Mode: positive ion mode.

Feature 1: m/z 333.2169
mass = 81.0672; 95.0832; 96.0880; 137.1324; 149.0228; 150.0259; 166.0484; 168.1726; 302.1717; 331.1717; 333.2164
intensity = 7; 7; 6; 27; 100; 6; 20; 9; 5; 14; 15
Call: Fragments with one fitting formula: 137.1324 C10H17+. Tentative formulas, best first: C19H29N2O3+, score 0.43. Retention time: 3.6 min.

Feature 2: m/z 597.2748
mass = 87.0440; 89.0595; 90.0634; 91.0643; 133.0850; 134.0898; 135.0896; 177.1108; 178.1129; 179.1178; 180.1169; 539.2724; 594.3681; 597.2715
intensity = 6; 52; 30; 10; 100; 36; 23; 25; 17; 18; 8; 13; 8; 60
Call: Fragments with one fitting formula: 133.0850 C6H13O3+, 89.0595 C4H9O2+, 87.0440 C4H7O2+. Often a marker: 133.0850 (polyethylene glycol unit), 89.0595 (polyethylene glycol unit); isomers are possible. Retention time: 3.5 min.

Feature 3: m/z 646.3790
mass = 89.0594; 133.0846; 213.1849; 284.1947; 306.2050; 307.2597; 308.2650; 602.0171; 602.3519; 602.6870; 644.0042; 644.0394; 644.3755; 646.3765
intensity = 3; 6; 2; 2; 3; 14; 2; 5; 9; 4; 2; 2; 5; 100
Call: Ion formula probably C32H56NO12+. The call may need more than this one scan. Retention time: 6.6 min.

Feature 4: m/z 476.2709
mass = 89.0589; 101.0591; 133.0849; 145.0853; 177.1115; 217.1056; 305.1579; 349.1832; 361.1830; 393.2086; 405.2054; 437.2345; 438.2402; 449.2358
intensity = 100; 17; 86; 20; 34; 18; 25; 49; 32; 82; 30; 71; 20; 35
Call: Fragments with one fitting formula: 145.0853 C7H13O3+, 133.0849 C6H13O3+, 101.0591 C5H9O2+, 89.0589 C4H9O2+. Often a marker: 133.0849 (polyethylene glycol unit), 89.0589 (polyethylene glycol unit); isomers are possible. Retention time: 3.8 min.

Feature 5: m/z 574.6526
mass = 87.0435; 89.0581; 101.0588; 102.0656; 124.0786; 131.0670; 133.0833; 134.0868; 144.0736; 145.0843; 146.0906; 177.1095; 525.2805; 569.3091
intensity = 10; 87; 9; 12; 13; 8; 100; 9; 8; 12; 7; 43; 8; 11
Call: Fragments with one fitting formula: 102.0656 C3H8N3O+, 87.0435 C4H7O2+. Retention time: 4.4 min.

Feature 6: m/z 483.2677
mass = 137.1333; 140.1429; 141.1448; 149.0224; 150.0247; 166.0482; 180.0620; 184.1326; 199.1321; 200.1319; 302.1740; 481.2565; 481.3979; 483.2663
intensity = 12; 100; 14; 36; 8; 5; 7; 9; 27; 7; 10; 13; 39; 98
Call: Fragments with one fitting formula: 140.1429 C9H18N+. Retention time: 5.0 min.

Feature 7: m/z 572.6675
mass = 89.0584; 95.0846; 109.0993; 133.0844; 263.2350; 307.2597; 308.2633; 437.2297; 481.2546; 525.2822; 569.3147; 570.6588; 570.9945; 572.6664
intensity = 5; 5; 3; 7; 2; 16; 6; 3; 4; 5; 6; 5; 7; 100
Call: Fragments with one fitting formula: 95.0846 C7H11+. Retention time: 6.5 min.

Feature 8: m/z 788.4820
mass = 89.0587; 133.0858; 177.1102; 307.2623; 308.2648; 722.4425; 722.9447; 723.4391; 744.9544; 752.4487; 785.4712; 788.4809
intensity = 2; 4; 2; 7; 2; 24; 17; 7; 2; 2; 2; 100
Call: Fragments with one fitting formula: 133.0858 C6H13O3+, 89.0587 C4H9O2+. Often a marker: 133.0858 (polyethylene glycol unit); isomers are possible. Retention time: 6.7 min.

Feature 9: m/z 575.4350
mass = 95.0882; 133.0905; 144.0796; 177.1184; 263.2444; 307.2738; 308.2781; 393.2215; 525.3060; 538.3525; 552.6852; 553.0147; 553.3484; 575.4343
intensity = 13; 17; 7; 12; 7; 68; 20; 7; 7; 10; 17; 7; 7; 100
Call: Fragments with one fitting formula: 144.0796 C10H10N+. Retention time: 7.8 min.

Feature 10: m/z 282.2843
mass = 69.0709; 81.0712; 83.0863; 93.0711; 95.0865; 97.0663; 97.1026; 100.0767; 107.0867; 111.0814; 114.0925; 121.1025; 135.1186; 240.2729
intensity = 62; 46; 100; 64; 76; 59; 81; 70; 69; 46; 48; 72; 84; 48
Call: Losses from the precursor: C2H2O to 240.2729. Retention time: 7.9 min.

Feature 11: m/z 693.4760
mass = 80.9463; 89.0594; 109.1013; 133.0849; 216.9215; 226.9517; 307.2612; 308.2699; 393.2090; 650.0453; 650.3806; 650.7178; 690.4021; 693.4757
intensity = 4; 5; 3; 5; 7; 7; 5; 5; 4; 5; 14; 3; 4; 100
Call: Fragments with one fitting formula: 133.0849 C6H13O3+, 89.0594 C4H9O2+. Often a marker: 133.0849 (polyethylene glycol unit), 89.0594 (polyethylene glycol unit); isomers are possible. Retention time: 7.3 min.

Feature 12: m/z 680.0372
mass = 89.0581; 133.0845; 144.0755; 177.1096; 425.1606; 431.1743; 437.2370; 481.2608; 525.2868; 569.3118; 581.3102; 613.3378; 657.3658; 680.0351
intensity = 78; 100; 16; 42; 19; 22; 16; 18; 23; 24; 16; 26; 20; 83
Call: Fragments with one fitting formula: 144.0755 C5H10N3O2+. Retention time: 4.4 min.

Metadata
Source given for the study: Marine Sediment
Acquired on: impact
Material: marine reef sediment
Method: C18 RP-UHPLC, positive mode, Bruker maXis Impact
Extract: 50% methanol
Project: SEED Sediment Samples Dec 2018
Accession: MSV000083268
